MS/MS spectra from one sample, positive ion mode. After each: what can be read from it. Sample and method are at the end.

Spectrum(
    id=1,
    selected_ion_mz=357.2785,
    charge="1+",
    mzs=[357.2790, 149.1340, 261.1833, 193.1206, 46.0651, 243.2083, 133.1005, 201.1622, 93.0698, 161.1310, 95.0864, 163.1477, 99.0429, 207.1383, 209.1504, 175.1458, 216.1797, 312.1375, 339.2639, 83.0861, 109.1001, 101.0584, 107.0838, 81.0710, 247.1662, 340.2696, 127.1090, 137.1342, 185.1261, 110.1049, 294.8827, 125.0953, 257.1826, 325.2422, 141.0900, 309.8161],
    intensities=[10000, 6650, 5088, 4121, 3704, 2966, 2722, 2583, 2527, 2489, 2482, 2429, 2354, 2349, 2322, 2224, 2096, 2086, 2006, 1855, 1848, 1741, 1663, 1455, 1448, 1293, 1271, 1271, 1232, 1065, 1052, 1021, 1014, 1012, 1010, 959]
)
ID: Low-mass fragments fit 163.1477 C12H19+, 133.1005 C10H13+, 109.1001 C8H13+, 93.0698 C7H9+, 83.0861 C6H11+, 46.0651 C2H8N+.

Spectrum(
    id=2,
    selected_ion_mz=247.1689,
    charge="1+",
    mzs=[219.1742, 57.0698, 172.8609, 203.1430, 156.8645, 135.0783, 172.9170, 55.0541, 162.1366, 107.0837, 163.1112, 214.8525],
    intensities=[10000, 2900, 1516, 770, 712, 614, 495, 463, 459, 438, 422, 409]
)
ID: Precursor loses CO to 219.1742. Low-mass fragments fit 57.0698 C4H9+. Candidate ion formulas, none certain: C16H23O2+ 0.37.

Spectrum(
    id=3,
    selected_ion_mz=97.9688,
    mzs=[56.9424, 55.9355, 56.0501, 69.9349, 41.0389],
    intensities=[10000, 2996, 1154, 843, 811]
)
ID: Reads as inorganic or metal-containing ion.

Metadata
Source: Homo sapiens
Mass spectrometer: 6545 Q-TOF LC/MS
Project: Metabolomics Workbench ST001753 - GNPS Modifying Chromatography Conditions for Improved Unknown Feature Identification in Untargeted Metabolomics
